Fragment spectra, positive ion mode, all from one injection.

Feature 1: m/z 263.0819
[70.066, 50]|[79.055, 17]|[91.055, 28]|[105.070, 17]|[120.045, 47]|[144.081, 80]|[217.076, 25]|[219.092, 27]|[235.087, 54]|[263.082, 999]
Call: Best ion formula, uncertain: C16H11N2O2+. Retention 571 s.

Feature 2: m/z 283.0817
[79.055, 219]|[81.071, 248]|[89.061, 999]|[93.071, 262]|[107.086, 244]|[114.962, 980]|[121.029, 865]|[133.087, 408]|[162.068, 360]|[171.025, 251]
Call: Losses from the precursor: C6H10O5 to 121.029. Low-mass fragments fit 107.086 C8H11+, 93.071 C7H9+, 89.061 C4H9O2+, 81.071 C6H9+. Often a marker: 89.061 (polyethylene glycol unit); isomers are possible. No formula scored well. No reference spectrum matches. Retention 571 s.

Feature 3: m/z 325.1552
[107.050, 416] [C7H7O+]|[130.066, 999] [C9H8N+]|[132.081, 145] [C9H10N+]|[188.071, 125] [C11H10NO2+]|[219.113, 128]|[234.092, 268] [C16H12NO+]|[294.113, 487] [C18H16NO3+]|[295.116, 122]|[307.098, 95]|[325.155, 408] [precursor]
Call: Likely formula C19H20N2O3 ([M+H]+, ion C19H21N2O3+). Confidence 0.82. Retention 573 s.

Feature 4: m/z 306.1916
[71.086, 186] [C5H11+]|[81.071, 352] [C6H9+]|[84.082, 208] [C5H10N+]|[99.045, 318] [C5H7O2+]|[101.024, 176] [C4H5O3+]|[102.092, 999] [C5H12NO+]|[123.117, 424] [C9H15+]|[149.024, 176] [C8H5O3+]|[219.175, 349]|[230.139, 424] [C11H20NO4+]
Call: Best ion formula, uncertain: C14H28NO6+. Confidence 0.66. Retention 573 s.

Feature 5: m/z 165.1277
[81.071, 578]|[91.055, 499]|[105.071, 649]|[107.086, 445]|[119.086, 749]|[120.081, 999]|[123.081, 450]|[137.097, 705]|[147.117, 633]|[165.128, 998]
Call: Losses from the precursor: H2O to 147.117, C2H4 to 137.097, C3H6 to 123.081, C2H6O to 119.086. Low-mass fragments fit 147.117 C11H15+, 137.097 C9H13O+, 123.081 C8H11O+, 120.081 C8H10N+, 119.086 C9H11+, 107.086 C8H11+, 105.071 C8H9+, 91.055 C7H7+, 81.071 C6H9+. Often a marker: 120.081 (phenylalanine immonium), 91.055 (benzyl or tropylium); isomers are possible. No formula scored well. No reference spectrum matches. Retention 573 s.

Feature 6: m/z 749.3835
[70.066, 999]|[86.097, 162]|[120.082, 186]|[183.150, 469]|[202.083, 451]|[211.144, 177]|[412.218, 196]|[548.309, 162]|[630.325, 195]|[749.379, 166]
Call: Low-mass fragments fit 120.082 C8H10N+, 86.097 C5H12N+. Often a marker: 120.082 (phenylalanine immonium), 86.097 (leucine or isoleucine immonium); isomers are possible. No formula scored well. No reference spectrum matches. Retention 573 s.

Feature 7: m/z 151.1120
[59.074, 538]|[67.055, 615] [C5H7+]|[81.071, 562] [C6H9+]|[91.055, 555] [C7H7+]|[105.071, 516] [C8H9+]|[110.061, 485]|[123.081, 447] [C8H11O+]|[124.076, 638]|[134.061, 999]|[151.113, 735] [precursor]
Call: Ion formula C10H15O+; adduct and structure open. Confidence 0.99. Retention 574 s.

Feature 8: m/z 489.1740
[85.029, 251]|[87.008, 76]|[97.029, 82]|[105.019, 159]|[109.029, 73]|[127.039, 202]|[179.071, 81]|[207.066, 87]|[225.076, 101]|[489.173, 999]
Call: Low-mass fragments fit 127.039 C6H7O3+, 109.029 C6H5O2+, 105.019 C3H5O4+, 97.029 C5H5O2+, 87.008 C3H3O3+, 85.029 C4H5O2+. Formula candidates: C23H30NaO10+ (82% of fragment height). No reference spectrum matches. Retention 575 s.

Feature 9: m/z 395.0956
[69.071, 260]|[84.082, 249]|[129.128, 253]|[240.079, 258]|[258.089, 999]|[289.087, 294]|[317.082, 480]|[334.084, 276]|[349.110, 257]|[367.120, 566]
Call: Low-mass fragments fit 129.128 C8H17O+, 84.082 C5H10N+. Often a marker: 84.082 (lysine or pipecolate immonium); isomers are possible. No formula scored well. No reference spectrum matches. Retention 575 s.

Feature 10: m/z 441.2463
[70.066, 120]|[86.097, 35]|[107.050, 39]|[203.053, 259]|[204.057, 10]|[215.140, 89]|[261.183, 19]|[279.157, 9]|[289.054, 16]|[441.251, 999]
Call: Low-mass fragments fit 107.050 C7H7O+, 86.097 C5H12N+. No formula scored well. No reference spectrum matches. Retention 575 s.

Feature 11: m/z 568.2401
[167.071, 999] [C9H11O3+]|[168.074, 105]|[175.076, 217] [C11H11O2+]|[179.071, 119] [C10H11O3+]|[187.076, 94] [C12H11O2+]|[191.071, 80] [C11H11O3+]|[341.140, 160] [C20H21O5+]|[359.150, 90] [C20H23O6+]|[371.150, 210] [C21H23O6+]|[389.161, 127] [C21H25O7+]
Call: Tentatively Scorzonoside, COc1cc(C2Oc3c(OC)cc(C=CCO)cc3C2CO)cc(OC)c1OC1OC(CO)C(O)C(O)C1O or a related isomer (C27H34O12, [M+NH4]+). Confidence 0.52. Retention 575 s.
Chance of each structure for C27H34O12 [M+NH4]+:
- Scorzonoside, COc1cc(C2Oc3c(OC)cc(C=CCO)cc3C2CO)cc(OC)c1OC1OC(CO)C(O)C(O)C1O (0.13)
- COc1cc(C2Oc3c(OC)cc(C=CCO)cc3C2COC2OC(CO)C(O)C(O)C2O)cc(OC)c1O (0.04)
- not listed (0.83)

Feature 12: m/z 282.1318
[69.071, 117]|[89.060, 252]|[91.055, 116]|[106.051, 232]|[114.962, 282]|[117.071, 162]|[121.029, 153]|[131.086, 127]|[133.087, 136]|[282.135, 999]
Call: Low-mass fragments fit 133.087 C6H13O3+, 131.086 C10H11+, 117.071 C9H9+, 106.051 C3H8NO3+, 91.055 C7H7+, 89.060 C4H9O2+. Often a marker: 133.087 (polyethylene glycol unit), 91.055 (benzyl or tropylium), 89.060 (polyethylene glycol unit); isomers are possible. No formula scored well. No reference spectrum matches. Retention 575 s.

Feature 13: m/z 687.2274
[107.050, 203] [C7H7O+]|[123.045, 81] [C7H7O2+]|[205.048, 999] [C9H10NaO4+]|[206.051, 98]|[279.085, 89] [C12H16NaO6+]|[492.162, 32]|[687.227, 679] [precursor]
Call: Likely formula C32H40O15 ([M+Na]+, ion C32H40NaO15+). Confidence 0.86. Retention 576 s.

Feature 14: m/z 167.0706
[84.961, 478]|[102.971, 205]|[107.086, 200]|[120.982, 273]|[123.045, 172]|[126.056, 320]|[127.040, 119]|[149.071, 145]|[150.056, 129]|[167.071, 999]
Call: Best ion formula, uncertain: C9H11O3+. May be an in-source fragment. Some main peaks are unassigned, so the spectrum may be mixed. Retention 576 s.

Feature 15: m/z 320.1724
[69.071, 82] [C5H9+]|[95.086, 58] [C7H11+]|[99.045, 67] [C5H7O2+]|[117.055, 62] [C5H9O3+]|[136.062, 964] [C5H6N5+]|[148.062, 310] [C6H6N5+]|[204.125, 999] [C10H14N5+]|[205.128, 99]|[257.175, 68]|[320.173, 394] [precursor]
Call: Likely formula C15H21N5O3 ([M+H]+, ion C15H22N5O3+). Confidence 0.96. Retention 576 s.
Chance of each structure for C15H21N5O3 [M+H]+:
- CC(C)=CCNc1ncnc2c1ncn2C1CC(O)C(CO)O1 (0.30)
- 5  -Deoxy-deoxyzeatin riboside, CC(C)=CCNc1ncnc2c1ncn2C1OC(C)C(O)C1O (0.04)
- not listed (0.66)

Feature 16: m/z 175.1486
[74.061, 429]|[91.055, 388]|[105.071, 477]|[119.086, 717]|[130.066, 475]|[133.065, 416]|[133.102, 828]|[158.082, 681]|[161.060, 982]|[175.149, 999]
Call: Losses from the precursor: C3H6 to 133.102, C4H8 to 119.086. Low-mass fragments fit 133.102 C10H13+, 119.086 C9H11+, 105.071 C8H9+, 91.055 C7H7+. Often a marker: 91.055 (benzyl or tropylium); isomers are possible. No formula scored well. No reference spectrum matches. Retention 576 s.

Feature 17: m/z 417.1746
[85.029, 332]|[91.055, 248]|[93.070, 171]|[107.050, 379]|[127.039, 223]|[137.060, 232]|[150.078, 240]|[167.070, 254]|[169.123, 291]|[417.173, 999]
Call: Low-mass fragments fit 169.123 C10H17O2+, 150.078 C6H8N5+, 127.039 C6H7O3+, 93.070 C7H9+, 91.055 C7H7+, 85.029 C4H5O2+. Often a marker: 91.055 (benzyl or tropylium); isomers are possible. No formula scored well. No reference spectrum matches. Retention 577 s.

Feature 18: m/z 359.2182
[84.081, 377] [C5H10N+]|[87.045, 252] [C4H7O2+]|[107.050, 146] [C7H7O+]|[121.065, 999] [C8H9O+]|[126.092, 648] [C7H12NO+]|[131.050, 369] [C9H7O+]|[137.060, 331] [C8H9O2+]|[163.076, 163] [C10H11O2+]|[274.073, 222]|[315.142, 506]
Call: Best ion formula, uncertain: C17H31N2O6+. The call may need more than this one scan. Confidence 0.68. Retention 577 s.

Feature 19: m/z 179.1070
[85.029, 196] [C4H5O2+]|[91.055, 418] [C7H7+]|[105.071, 201] [C8H9+]|[121.065, 229] [C8H9O+]|[133.065, 183] [C9H9O+]|[151.076, 999] [C9H11O2+]|[161.060, 257]|[162.092, 226]|[164.084, 196] [C10H12O2+•]|[179.107, 685] [precursor]
Call: Likely formula C11H14O2 ([M+H]+, ion C11H15O2+). Confidence 0.83. Retention 577 s.
Chance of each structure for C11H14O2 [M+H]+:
- Methyl isoeugenol, CC=Cc1ccc(OC)c(OC)c1 (0.23)
- not listed (0.77)

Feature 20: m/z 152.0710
[93.071, 470] [C7H9+]|[95.050, 327] [C6H7O+]|[107.086, 420]|[108.045, 732] [C6H6NO+]|[111.045, 358] [C6H7O2+]|[125.071, 799]|[126.056, 346] [C6H8NO2+]|[135.055, 393]|[135.092, 493]|[152.071, 999] [precursor]
Call: Ion formula C8H10NO2+; adduct and structure open. Confidence 0.99. Retention 577 s.

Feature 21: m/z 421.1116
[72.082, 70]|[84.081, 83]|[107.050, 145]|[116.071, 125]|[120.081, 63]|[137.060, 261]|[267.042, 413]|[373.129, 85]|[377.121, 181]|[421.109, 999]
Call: Low-mass fragments fit 137.060 C8H9O2+, 120.081 C8H10N+, 116.071 C5H10NO2+, 107.050 C7H7O+, 84.081 C5H10N+, 72.082 C4H10N+. Often a marker: 120.081 (phenylalanine immonium), 84.081 (lysine or pipecolate immonium); isomers are possible. No formula scored well. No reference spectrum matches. Retention 578 s.

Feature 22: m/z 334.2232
[60.045, 481]|[81.071, 130] [C6H9+]|[93.071, 244] [C7H9+]|[106.050, 252]|[137.060, 539] [C8H9O2+]|[145.029, 396] [C9H5O2+]|[177.055, 999] [C10H9O3+]|[272.150, 485] [C13H22NO5+]|[290.161, 354] [C13H24NO6+]|[316.158, 278]
Call: Best ion formula, uncertain: C16H32NO6+. The call may need more than this one scan. Confidence 0.71. Retention 578 s.

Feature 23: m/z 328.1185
[98.985, 266]|[137.060, 307] [C8H9O2+]|[164.071, 84] [C9H10NO2+]|[191.056, 94]|[251.070, 87]|[285.100, 120]|[293.082, 106] [C18H13O4+]|[300.124, 253] [C17H18NO4+]|[301.128, 71]|[328.119, 999] [precursor]
Call: Best ion formula, uncertain: C18H18NO5+. Confidence 0.82. Retention 578 s.

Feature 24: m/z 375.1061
[72.082, 118]|[74.007, 128]|[107.050, 104] [C7H7O+]|[131.050, 133] [C9H7O+]|[135.082, 118] [C9H11O+]|[137.060, 999] [C8H9O2+]|[163.076, 290] [C10H11O2+]|[167.071, 402] [C9H11O3+]|[216.124, 170]|[375.106, 757] [precursor]
Call: Likely formula C14H24O9 ([M+K]+, ion C14H24KO9+). Another ion of the same compound would help confirm this. Confidence 0.90. Retention 579 s.

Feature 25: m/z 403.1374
[191.032, 19] [C8H8NaO4+]|[206.056, 333] [C9H11NaO4+•]|[207.060, 40]|[403.138, 999] [precursor]
Call: Tentatively COc1cc(C(O)C(CO)Oc2c(OC)cc(CO)cc2OC)ccc1O or a related isomer (C19H24O8, [M+Na]+). Confidence 0.52. Retention 579 s.
Chance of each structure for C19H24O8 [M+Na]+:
- COc1cc(C(O)C(CO)Oc2c(OC)cc(CO)cc2OC)ccc1O (0.35)
- not listed (0.65)

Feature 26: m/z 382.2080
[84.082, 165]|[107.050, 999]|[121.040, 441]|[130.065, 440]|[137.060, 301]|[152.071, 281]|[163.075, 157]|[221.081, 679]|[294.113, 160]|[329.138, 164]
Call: Low-mass fragments fit 130.065 C9H8N+, 107.050 C7H7O+, 84.082 C5H10N+. Often a marker: 130.065 (indole methylene), 84.082 (lysine or pipecolate immonium); isomers are possible. No formula scored well. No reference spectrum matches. Retention 580 s.

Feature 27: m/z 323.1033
[137.060, 241] [C8H9O2+]|[161.060, 326] [C10H9O2+]|[203.087, 111] [C16H11+]|[231.081, 195] [C17H11O+]|[259.077, 171]|[263.107, 147]|[277.099, 806] [C17H13N2O2+]|[278.101, 206]|[291.102, 394]|[323.103, 999] [precursor]
Call: Likely formula C18H14N2O4 ([M+H]+, ion C18H15N2O4+). A better scan would help confirm this. Confidence 0.76. Retention 580 s.

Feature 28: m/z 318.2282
[69.034, 401] [C4H5O+]|[81.034, 401] [C5H5O+]|[85.029, 279] [C4H5O2+]|[99.045, 159] [C5H7O2+]|[109.029, 355] [C6H5O2+]|[125.097, 303] [C8H13O+]|[127.040, 999] [C6H7O3+]|[231.051, 167]|[255.160, 159] [C14H23O4+]|[301.119, 380]
Call: Best ion formula, uncertain: C16H32NO5+. Confidence 0.77. Retention 580 s.

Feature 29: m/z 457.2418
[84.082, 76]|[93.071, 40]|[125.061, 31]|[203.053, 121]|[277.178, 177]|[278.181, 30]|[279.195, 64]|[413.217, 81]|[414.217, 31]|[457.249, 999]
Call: Losses from the precursor: C6H12O6 to 277.178. Low-mass fragments fit 125.061 C7H9O2+, 93.071 C7H9+, 84.082 C5H10N+. Often a marker: 84.082 (lysine or pipecolate immonium); isomers are possible. No formula scored well. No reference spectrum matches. Retention 581 s.

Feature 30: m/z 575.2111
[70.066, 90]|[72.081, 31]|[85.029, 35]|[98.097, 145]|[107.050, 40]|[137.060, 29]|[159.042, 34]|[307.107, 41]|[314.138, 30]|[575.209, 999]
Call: Low-mass fragments fit 137.060 C8H9O2+, 107.050 C7H7O+, 98.097 C6H12N+, 85.029 C4H5O2+, 72.081 C4H10N+, 70.066 C4H8N+. Often a marker: 70.066 (proline immonium); isomers are possible. No formula scored well. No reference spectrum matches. Retention 581 s.

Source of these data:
Species: Cyrtopodium glutiniferum
Acquired on: Q Exactive Plus
Preparation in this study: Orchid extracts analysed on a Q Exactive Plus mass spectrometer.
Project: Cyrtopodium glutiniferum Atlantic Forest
